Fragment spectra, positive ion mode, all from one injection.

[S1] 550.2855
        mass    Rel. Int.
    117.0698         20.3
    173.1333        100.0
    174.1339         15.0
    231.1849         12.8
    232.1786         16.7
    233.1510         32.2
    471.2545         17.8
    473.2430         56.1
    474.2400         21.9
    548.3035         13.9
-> Ion formula probably C25H44NO12+. A better scan would help confirm this. Retention 311 s.

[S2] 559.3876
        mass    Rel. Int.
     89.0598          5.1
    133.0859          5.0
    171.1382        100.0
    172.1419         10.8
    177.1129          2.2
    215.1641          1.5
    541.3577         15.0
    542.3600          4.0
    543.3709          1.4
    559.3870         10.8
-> Small ions: 171.1382 C10H19O2+, 89.0598 C4H9O2+. Retention 306 s.

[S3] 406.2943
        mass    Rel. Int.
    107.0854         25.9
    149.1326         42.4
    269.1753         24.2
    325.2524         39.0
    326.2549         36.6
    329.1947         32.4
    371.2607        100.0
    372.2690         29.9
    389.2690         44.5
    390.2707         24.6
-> Composition C24H40NO4+; not identified further. A better scan would help confirm this. Retention 314 s.

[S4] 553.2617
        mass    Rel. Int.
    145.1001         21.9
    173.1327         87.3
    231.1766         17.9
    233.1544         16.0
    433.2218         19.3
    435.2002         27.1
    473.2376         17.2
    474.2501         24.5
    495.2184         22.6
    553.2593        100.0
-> Ion formula probably C26H42NaO11+. Retention 314 s.
Annotated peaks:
553.2593: C26H42NaO11+ (precursor)
495.2184: C23H36NaO10+ loss of C3H6O
433.2218: C24H33O7+
233.1544: C15H21O2+
173.1327: C13H17+
145.1001: C11H13+

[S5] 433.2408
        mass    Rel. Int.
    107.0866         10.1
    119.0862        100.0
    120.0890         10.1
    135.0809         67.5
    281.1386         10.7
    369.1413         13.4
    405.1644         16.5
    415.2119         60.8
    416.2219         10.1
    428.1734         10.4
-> Small ions: 135.0809 C9H11O+, 119.0862 C9H11+. Retention 317 s.

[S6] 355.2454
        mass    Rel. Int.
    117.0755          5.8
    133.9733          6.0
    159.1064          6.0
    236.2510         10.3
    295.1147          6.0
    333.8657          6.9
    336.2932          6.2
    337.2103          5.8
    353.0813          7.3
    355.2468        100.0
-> Composition C18H36NaO5+; not identified further. This ion alone may not settle the call. Retention 294 s.

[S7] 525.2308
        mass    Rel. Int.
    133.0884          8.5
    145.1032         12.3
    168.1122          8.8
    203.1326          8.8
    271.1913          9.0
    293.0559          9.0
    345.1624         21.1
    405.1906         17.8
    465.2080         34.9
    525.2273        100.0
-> Ion formula probably C24H38NaO11+. A better scan would help confirm this. Retention 296 s.

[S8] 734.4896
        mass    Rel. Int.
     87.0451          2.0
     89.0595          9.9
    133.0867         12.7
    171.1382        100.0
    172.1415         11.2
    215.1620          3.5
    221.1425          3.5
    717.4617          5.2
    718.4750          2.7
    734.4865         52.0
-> Ion formula probably C34H72NO15+. This ion alone may not settle the call. Retention 307 s.
Annotated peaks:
734.4865: C34H72NO15+ (precursor)
717.4617: C34H69O15+ loss of NH3
171.1382: C10H19O2+
89.0595: C4H9O2+

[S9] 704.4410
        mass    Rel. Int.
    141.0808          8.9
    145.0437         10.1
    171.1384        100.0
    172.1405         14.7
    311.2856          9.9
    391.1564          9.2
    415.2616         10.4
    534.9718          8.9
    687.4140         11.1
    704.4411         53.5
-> Likely formula C32H62O15 ([M+NH4]+, ion C32H66NO15+). Likely class: Carboxylic acids and derivatives. A better scan would help confirm this. Retention 311 s.
Annotated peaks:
704.4411: C32H66NO15+ (precursor)
687.4140: C32H63O15+ loss of NH3
171.1384: C10H19O2+
Possible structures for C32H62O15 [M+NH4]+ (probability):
CCCCCCCC(=O)OCCOCCOCCOCCOCCOCCOCCOCCOCCOCCOCCOCC(=O)O: 0.41
CCCCC(CC)C(=O)OCCOCCOCCOCCOCCOCCOCCOCCOCCOCCOCCOCC(=O)O: 0.16
other: 0.43

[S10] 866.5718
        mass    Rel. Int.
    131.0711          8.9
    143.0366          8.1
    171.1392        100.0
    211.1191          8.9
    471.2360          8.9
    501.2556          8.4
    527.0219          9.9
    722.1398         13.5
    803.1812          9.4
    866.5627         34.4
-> Ion formula probably C40H84NO18+. A better scan would help confirm this. Retention 310 s.

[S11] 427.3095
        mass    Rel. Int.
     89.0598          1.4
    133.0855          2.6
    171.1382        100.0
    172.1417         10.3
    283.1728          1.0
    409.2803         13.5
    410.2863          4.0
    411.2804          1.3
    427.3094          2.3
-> Formula candidates: C22H43N4O2S+ 0.31. Small ions: 171.1382 C10H19O2+. Retention 301 s.

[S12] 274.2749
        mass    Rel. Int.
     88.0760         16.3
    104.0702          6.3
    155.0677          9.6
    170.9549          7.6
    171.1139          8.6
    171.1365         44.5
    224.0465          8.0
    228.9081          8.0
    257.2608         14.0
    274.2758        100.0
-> Small ions: 104.0702 C4H10NO2+, 88.0760 C4H10NO+. Retention 295 s.

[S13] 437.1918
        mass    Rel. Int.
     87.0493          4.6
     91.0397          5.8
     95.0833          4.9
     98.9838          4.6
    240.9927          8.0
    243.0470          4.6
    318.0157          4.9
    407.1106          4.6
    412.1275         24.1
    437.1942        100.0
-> Ion formula probably C24H30NaO6+. A better scan would help confirm this. Retention 316 s.

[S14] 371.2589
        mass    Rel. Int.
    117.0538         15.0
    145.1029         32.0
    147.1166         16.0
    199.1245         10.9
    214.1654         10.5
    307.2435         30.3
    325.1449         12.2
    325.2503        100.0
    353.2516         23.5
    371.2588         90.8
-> Composition C24H35O3+; not identified further. Retention 314 s.

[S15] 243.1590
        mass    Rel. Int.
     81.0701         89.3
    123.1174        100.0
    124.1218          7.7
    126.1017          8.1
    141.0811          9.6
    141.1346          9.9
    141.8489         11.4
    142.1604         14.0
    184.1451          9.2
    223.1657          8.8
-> Likely formula C13H22O4 ([M+H]+, ion C13H23O4+). Retention 308 s.
Annotated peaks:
123.1174: C9H15+
81.0701: C6H9+

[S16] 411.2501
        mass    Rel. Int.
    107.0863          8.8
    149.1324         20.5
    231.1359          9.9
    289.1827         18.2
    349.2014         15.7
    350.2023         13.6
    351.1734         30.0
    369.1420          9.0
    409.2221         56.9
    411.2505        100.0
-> Ion formula probably C24H36NaO4+. A better scan would help confirm this. Retention 315 s.

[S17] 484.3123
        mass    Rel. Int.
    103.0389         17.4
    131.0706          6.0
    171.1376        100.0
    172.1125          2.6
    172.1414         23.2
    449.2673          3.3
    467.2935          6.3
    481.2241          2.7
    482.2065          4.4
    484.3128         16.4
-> [M+NH4]+ of C22H42O10, probably CCCCCCCC(=O)OCCOCCOCCOCCOCCOCCOCC(=O)O. Likely class: Carboxylic acids and derivatives. Retention 304 s.
Annotated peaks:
484.3128: C22H46NO10+ (precursor)
171.1376: C10H19O2+
131.0706: C6H11O3+
103.0389: C4H7O3+
Possible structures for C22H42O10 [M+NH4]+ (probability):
CCCCCCCC(=O)OCCOCCOCCOCCOCCOCCOCC(=O)O: 0.73
other: 0.27

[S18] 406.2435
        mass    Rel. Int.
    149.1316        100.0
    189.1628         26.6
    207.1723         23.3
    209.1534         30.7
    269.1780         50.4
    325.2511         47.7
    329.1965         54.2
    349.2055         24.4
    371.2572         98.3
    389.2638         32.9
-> Composition C19H36NO8+; not identified further. Retention 315 s.

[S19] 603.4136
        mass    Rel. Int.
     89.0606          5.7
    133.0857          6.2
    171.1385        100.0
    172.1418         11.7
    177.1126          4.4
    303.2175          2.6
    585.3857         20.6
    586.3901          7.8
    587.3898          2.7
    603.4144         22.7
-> Formula candidates: C38H55N2O4+ 0.36. Small ions: 171.1385 C10H19O2+. Retention 306 s.

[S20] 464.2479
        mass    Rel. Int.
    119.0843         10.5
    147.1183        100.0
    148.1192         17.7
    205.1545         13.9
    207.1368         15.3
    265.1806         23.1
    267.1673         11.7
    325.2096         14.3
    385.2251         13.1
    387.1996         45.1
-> Composition C21H38NO10+; not identified further. A better scan would help confirm this. Retention 299 s.

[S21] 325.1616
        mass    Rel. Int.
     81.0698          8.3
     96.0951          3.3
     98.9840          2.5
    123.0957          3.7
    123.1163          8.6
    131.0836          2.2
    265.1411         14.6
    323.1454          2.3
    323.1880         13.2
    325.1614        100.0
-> Ion formula probably C15H26NaO6+. Retention 306 s.
Annotated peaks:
325.1614: C15H26NaO6+ (precursor)
265.1411: C13H22NaO4+ loss of C2H4O2
123.1163: C9H15+
81.0698: C6H9+

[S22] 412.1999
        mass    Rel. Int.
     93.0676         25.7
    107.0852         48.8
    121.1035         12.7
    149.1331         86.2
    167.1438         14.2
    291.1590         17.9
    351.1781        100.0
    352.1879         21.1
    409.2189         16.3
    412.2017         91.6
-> Small ions: 149.1331 C11H17+, 107.0852 C8H11+. Retention 321 s.

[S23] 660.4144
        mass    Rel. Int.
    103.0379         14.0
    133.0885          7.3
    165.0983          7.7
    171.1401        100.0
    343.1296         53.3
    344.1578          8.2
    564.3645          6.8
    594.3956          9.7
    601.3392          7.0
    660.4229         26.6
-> Ion formula probably C30H62NO14+. A better scan would help confirm this. Some main peaks are unassigned, so the spectrum may be mixed. Retention 310 s.

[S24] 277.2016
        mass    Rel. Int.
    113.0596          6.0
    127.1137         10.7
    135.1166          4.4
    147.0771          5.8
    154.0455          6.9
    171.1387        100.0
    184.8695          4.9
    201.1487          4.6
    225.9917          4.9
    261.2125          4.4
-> Ion formula probably C14H29O5+. A better scan would help confirm this. Retention 294 s.

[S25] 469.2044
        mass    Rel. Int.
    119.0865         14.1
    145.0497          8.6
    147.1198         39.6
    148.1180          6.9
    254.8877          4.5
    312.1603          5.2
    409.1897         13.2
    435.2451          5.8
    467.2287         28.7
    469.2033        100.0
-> Composition C21H34NaO10+; not identified further. A better scan would help confirm this. Retention 299 s.

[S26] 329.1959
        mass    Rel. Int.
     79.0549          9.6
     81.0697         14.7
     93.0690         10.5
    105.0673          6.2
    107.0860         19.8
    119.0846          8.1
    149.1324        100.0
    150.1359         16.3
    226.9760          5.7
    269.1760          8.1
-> Likely formula C17H28O6 ([M+H]+, ion C17H29O6+). Likely class: Carboxylic acids and derivatives. Retention 320 s.
Annotated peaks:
149.1324: C11H17+
119.0846: C9H11+
107.0860: C8H11+
93.0690: C7H9+
81.0697: C6H9+
79.0549: C6H7+

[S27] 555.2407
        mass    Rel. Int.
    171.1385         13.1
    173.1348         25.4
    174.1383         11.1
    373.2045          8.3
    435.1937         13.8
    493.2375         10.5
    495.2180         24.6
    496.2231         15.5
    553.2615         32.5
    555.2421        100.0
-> Ion formula probably C25H40NaO12+. A better scan would help confirm this. Retention 311 s.

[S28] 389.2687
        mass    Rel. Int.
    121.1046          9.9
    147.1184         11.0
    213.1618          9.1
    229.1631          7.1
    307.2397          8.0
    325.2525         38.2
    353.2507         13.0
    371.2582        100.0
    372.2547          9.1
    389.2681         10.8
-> Composition C24H37O4+; not identified further. A better scan would help confirm this. Retention 313 s.
Annotated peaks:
389.2681: C24H37O4+ (precursor)
371.2582: C24H35O3+ loss of H2O
325.2525: C23H33O+ loss of CH2O2 + H2O
307.2397: C23H31+ loss of CH6O4
Possible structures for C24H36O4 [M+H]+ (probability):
3,12-Diketocholanic acid, CC(CCC(=O)O)C1CCC2C3CCC4CC(=O)CCC4(C)C3CC(=O)C12C: 0.22
9(11),(5beta)-Cholenic acid-3alpha-ol-12-one, CC(CCC(=O)O)C1CCC2C3CCC4CC(O)CCC4(C)C3=CC(=O)C12C: 0.07
3beta-Hydroxy-7-oxochol-5-en-24-oic Acid, CC(CCC(=O)O)C1CCC2C3C(=O)C=C4CC(O)CCC4(C)C3CCC12C: 0.05
3,11-Dioxo-5beta-cholan-24-oic Acid, CC(CCC(=O)O)C1CCC2C3CCC4CC(=O)CCC4(C)C3C(=O)CC12C: 0.03
other: 0.63

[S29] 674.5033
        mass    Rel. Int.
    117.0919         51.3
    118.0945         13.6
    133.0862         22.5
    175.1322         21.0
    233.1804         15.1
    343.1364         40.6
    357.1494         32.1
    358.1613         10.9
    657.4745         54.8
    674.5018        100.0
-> Ion formula probably C33H72NO12+. A better scan would help confirm this. Retention 323 s.

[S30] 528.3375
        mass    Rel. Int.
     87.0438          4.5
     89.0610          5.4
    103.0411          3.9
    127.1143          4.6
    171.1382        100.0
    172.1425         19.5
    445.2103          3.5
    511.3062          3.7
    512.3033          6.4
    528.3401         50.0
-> Likely formula C24H46O11 ([M+NH4]+, ion C24H50NO11+). A better scan would help confirm this. Retention 305 s.
Annotated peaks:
528.3401: C24H50NO11+ (precursor)
512.3033: C23H46NO11+ loss of CH4
171.1382: C10H19O2+
87.0438: C4H7O2+
Possible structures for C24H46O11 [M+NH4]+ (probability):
CCCCCCCC(=O)OCCOCCOCCOCCOCCOCCOCCOCC(=O)O: 0.43
CCCCC(CC)C(=O)OCCOCCOCCOCCOCCOCCOCCOCC(=O)O: 0.15
other: 0.42

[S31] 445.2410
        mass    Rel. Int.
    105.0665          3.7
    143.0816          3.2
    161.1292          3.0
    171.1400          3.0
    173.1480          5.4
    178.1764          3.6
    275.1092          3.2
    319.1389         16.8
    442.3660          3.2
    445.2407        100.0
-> Composition C20H38NaO9+; not identified further. A better scan would help confirm this. Retention 304 s.

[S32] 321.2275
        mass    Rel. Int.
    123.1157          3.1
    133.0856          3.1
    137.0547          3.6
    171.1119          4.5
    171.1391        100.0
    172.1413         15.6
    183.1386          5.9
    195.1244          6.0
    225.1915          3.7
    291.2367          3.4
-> Composition C16H33O6+; not identified further. A better scan would help confirm this. Retention 295 s.

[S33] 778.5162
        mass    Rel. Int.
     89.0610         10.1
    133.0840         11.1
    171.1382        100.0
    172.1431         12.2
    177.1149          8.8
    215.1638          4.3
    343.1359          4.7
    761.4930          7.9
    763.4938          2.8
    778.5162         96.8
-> [M+NH4]+ of C36H72O16; best candidate, uncertain: CCCCCCCC(=O)OCCOCCOCCOCCOCCOCCOCCOCCOCCOCCOCCOCCOCCOCCO. Retention 310 s.
Annotated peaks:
778.5162: C36H76NO16+ (precursor)
215.1638: C12H23O3+
171.1382: C10H19O2+
Possible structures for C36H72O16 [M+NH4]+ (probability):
CCCCCCCC(=O)OCCOCCOCCOCCOCCOCCOCCOCCOCCOCCOCCOCCOCCOCCO: 0.70
CCCCC(CC)C(=O)OCCOCCOCCOCCOCCOCCOCCOCCOCCOCCOCCOCCOCCOCCO: 0.04
other: 0.26

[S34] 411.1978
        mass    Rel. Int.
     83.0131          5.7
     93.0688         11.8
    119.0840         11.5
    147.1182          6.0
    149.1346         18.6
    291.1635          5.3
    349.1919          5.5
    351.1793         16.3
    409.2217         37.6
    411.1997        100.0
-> Ion formula probably C19H32NaO8+. Retention 318 s.

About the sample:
Sample origin: Homo sapiens
Instrument: maXis impact HD
Preparation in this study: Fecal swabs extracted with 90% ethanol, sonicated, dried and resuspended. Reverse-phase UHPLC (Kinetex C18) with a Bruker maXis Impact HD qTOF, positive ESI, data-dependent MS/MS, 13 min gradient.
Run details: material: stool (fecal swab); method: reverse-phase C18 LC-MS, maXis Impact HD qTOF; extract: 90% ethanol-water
Dataset: American Gut Phase 1 - Metabolomics
Tags: human, stool, fecal, metabolome
